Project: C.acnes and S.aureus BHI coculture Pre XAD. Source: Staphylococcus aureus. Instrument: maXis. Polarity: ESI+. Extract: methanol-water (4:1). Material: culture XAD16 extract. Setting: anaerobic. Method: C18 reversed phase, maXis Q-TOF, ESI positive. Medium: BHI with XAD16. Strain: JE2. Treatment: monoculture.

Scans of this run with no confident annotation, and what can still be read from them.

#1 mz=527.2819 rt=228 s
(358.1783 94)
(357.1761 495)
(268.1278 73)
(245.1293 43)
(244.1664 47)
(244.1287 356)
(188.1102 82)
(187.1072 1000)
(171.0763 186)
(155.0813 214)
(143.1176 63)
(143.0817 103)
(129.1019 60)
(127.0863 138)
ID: C23H39N6O8+; most likely C23H38N6O8 as [M+H]+. No structure assigned.
Peak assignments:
127.0863: C6H11N2O+
129.1019: C6H13N2O+
143.0817: C6H11N2O2+
143.1176: C7H15N2O+
155.0813: C7H11N2O2+
171.0763: C7H11N2O3+
187.1072: C8H15N2O3+
244.1287: C10H18N3O4+
244.1664: C11H22N3O3+
357.1761: C15H25N4O6+ loss of C8H14N2O2

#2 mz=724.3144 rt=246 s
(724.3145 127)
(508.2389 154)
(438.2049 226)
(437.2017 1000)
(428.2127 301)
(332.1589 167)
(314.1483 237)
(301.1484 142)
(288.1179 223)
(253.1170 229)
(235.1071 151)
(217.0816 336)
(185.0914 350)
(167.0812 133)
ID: C31H46N7O13+; most likely C31H45N7O13 as [M+H]+. No structure assigned.
Peak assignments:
167.0812: C8H11N2O2+
185.0914: C8H13N2O3+
217.0816: C8H13N2O5+
235.1071: C12H15N2O3+
301.1484: C11H25O9+
724.3145: C31H46N7O13+ (precursor)
Candidates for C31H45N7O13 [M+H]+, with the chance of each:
CC(NC(=O)C(CCC(=O)O)NC(=O)C(N)CO)C(=O)N1CCCC1C(=O)NC(CO)C(=O)NC(Cc1ccccc1)C(=O)NC(CO)C(=O)O (in silico) 0.16
CC(NC(=O)C(CO)NC(=O)C(N)CCC(=O)O)C(=O)N1CCCC1C(=O)NC(CO)C(=O)NC(Cc1ccccc1)C(=O)NC(CO)C(=O)O (in silico) 0.04
not listed 0.80

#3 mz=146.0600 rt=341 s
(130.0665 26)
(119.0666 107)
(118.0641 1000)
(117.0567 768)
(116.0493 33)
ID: Ion formula C9H8NO+; adduct and structure open. A better scan would help confirm this.

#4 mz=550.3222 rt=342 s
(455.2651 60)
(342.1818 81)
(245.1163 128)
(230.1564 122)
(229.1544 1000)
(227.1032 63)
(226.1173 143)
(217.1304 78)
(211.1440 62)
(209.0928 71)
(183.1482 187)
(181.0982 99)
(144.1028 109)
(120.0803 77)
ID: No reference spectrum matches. Formula: undetermined. Low-mass fragments fit 144.1028 C7H14NO2+, 120.0803 C8H10N+.

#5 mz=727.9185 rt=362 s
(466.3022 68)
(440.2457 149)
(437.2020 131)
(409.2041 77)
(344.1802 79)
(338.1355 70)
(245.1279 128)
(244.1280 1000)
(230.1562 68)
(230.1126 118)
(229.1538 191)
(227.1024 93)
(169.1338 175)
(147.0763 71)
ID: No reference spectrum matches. Formula: undetermined. Low-mass fragments fit 169.1338 C9H17N2O+, 147.0763 C5H11N2O3+.

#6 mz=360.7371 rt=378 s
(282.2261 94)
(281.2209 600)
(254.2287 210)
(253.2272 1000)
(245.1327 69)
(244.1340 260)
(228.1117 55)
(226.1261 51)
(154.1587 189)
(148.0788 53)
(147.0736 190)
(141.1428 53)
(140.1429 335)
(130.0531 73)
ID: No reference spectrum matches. Formula: undetermined. Low-mass fragments fit 154.1587 C10H20N+, 140.1429 C9H18N+.

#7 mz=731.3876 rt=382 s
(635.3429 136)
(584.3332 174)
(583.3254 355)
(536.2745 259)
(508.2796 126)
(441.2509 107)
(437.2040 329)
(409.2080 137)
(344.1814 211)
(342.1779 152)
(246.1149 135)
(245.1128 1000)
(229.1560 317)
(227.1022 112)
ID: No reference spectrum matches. Formula: undetermined.

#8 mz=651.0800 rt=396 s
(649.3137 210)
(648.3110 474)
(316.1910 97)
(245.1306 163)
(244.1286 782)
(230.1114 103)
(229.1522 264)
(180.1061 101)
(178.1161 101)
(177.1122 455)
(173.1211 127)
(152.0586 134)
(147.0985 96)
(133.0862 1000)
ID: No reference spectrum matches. Formula: undetermined. Low-mass fragments fit 133.0862 C6H13O3+. Commonly read as 133.0862 (polyethylene glycol unit), though other structures fit.

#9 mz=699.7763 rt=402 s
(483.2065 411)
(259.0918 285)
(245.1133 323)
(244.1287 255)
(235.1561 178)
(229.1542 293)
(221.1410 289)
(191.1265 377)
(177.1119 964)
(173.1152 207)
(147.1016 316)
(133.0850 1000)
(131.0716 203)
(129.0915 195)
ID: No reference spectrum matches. Formula: undetermined. Low-mass fragments fit 147.1016 C7H15O3+, 129.0915 C7H13O2+.

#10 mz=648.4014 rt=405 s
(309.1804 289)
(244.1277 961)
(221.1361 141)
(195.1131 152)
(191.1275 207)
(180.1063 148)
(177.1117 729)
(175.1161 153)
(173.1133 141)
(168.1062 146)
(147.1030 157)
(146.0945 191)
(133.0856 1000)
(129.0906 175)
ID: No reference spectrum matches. Formula: undetermined.

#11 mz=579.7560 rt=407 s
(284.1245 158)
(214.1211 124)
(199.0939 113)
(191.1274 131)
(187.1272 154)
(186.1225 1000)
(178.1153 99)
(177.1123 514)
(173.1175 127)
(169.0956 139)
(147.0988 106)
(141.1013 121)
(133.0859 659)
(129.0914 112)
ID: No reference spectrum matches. Formula: undetermined. Low-mass fragments fit 173.1175 C9H17O3+, 129.0914 C7H13O2+.

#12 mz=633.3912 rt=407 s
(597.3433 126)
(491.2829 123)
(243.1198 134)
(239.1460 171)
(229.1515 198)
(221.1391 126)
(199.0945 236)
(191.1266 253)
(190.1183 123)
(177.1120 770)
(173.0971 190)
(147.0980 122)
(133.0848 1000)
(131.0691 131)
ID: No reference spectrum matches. Formula: undetermined.

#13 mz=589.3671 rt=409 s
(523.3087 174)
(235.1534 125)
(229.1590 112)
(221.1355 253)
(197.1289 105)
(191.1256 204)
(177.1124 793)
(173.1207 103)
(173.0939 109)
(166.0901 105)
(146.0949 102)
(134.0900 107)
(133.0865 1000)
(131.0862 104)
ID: [M+NH4]+ of C24H49N3O12; best candidate, uncertain: [N-]=[N+]=NCCOCCOCCOCCOCCOCCOCCOCCOCCOCCOCCOCCO. A better scan would help confirm this.
Peak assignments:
131.0862: C10H11+
133.0865: C6H13O3+
173.0939: C10H11N3+•
173.1207: C12H15N+•
177.1124: C8H17O4+
197.1289: C10H17N2O2+
229.1590: C16H21O+
235.1534: C11H23O5+
Candidates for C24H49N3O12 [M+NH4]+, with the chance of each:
[N-]=[N+]=NCCOCCOCCOCCOCCOCCOCCOCCOCCOCCOCCOCCO 0.64
not listed 0.36

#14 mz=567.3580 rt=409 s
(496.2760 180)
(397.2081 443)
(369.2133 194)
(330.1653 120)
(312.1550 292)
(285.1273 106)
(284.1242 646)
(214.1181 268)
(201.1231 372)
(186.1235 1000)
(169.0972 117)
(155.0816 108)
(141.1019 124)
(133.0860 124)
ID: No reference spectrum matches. Formula: undetermined. Low-mass fragments fit 155.0816 C7H11N2O2+, 133.0860 C6H13O3+.

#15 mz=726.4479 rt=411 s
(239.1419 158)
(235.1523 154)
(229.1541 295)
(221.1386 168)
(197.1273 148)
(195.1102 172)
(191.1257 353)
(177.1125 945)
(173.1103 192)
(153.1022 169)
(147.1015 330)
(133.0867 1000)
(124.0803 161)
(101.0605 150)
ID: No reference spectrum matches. Formula: undetermined. Low-mass fragments fit 133.0867 C6H13O3+, 101.0605 C5H9O2+. Commonly read as 133.0867 (polyethylene glycol unit), though other structures fit.

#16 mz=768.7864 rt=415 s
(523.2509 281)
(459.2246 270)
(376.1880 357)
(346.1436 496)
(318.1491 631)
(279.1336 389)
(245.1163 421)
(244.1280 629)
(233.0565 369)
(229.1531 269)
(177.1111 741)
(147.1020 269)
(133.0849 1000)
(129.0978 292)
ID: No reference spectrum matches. Formula: undetermined. Low-mass fragments fit 147.1020 C7H15O3+.

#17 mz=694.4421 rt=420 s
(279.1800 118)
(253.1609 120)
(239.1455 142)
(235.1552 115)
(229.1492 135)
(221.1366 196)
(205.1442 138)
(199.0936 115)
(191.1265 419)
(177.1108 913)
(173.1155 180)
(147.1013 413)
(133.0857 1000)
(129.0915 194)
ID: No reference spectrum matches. Formula: undetermined. Low-mass fragments fit 129.0915 C7H13O2+.

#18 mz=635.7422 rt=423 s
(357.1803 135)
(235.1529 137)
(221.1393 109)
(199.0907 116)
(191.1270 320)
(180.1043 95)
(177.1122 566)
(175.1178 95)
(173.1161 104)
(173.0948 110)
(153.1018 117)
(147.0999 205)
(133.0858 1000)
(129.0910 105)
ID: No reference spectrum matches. Formula: undetermined.

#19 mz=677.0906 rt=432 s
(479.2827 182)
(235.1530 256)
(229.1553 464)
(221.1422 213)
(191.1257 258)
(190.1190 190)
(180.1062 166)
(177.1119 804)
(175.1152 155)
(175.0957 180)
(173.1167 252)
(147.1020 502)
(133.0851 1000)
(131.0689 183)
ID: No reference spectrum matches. Formula: undetermined. Low-mass fragments fit 147.1020 C7H15O3+.

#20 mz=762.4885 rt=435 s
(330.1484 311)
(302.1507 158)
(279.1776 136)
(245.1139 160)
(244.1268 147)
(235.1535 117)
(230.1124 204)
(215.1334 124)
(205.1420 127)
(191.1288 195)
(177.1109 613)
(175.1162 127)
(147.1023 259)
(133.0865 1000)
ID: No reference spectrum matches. Formula: undetermined. Low-mass fragments fit 147.1023 C7H15O3+, 133.0865 C6H13O3+. Commonly read as 133.0865 (polyethylene glycol unit), though other structures fit.

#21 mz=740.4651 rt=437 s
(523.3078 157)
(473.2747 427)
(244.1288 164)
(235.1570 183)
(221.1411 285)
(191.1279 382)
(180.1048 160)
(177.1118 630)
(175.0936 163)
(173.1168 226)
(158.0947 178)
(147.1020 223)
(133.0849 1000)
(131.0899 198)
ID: Ion formula probably C32H70NO17+. A better scan would help confirm this.

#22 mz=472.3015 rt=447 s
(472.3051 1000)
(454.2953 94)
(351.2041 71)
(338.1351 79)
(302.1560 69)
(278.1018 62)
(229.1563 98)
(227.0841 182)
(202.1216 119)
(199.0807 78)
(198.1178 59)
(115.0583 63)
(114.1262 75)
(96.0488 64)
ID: Ion formula probably C26H43NNaO5+. This ion alone may not settle the call.
Peak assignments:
202.1216: C13H16NO+
229.1563: C14H22NaO+
351.2041: C19H29NO5+•
454.2953: C26H41NNaO4+ loss of H2O
472.3051: C26H43NNaO5+ (precursor)

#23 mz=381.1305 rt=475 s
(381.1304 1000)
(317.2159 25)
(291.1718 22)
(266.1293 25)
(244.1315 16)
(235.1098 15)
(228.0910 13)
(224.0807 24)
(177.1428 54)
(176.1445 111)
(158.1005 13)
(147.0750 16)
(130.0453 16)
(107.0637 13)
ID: Ion formula C20H22NaO6+; adduct and structure open. This ion alone may not settle the call.

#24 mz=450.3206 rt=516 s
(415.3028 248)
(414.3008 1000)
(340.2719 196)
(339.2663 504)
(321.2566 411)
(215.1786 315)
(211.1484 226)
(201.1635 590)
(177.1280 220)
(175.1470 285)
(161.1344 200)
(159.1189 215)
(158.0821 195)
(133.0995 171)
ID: Likely Glycoursodeoxycholic acid, CC(CCC(=O)NCC(=O)O)C1CCC2C3C(O)CC4CC(O)CCC4(C)C3CCC12C or a close isomer (C26H43NO5, [M+H]+). Likely class: Steroids and steroid derivatives. A better scan would help confirm this.
Peak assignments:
158.0821: C7H12NO3+
177.1280: C12H17O+
201.1635: C15H21+
211.1484: C16H19+
215.1786: C16H23+
321.2566: C24H33+ loss of C2H11NO5
414.3008: C26H40NO3+ loss of 2 H2O
Candidates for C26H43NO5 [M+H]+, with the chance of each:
glycodeoxycholic acid, CC(CCC(=O)NCC(=O)O)C1CCC2C3CCC4CC(O)CCC4(C)C3CC(O)C12C 0.23
Glycoursodeoxycholic acid, CC(CCC(=O)NCC(=O)O)C1CCC2C3C(O)CC4CC(O)CCC4(C)C3CCC12C 0.07
not listed 0.70

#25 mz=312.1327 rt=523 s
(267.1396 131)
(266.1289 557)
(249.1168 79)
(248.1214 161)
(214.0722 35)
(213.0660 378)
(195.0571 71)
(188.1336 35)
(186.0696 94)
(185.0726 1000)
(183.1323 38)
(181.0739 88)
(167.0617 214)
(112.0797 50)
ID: Ion formula C17H18N3O3+; adduct and structure open. A better scan would help confirm this.

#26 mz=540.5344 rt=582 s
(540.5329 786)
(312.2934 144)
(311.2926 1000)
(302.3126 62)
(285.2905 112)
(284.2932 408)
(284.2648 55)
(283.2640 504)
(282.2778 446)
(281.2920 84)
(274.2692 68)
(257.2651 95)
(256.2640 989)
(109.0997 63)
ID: Ion formula probably C34H70NO3+. A better scan would help confirm this.
Peak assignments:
256.2640: C16H34NO+
282.2778: C18H36NO+
283.2640: C18H35O2+
540.5329: C34H70NO3+ (precursor)

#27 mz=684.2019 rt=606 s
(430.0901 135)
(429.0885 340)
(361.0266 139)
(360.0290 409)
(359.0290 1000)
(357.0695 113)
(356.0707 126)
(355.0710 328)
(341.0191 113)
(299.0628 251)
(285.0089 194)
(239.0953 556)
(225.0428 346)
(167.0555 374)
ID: Reads as siloxane background ion.

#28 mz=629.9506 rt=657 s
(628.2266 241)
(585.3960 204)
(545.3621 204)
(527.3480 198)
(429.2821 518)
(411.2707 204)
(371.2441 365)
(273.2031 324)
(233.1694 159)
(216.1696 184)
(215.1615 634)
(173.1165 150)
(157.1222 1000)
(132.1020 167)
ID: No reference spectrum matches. Formula: undetermined. Low-mass fragments fit 132.1020 C6H14NO2+.

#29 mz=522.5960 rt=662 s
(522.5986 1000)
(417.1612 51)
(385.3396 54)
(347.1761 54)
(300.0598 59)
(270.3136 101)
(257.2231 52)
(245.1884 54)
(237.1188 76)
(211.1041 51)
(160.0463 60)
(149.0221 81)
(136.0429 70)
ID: Ion formula probably C36H76N+. A better scan would help confirm this.
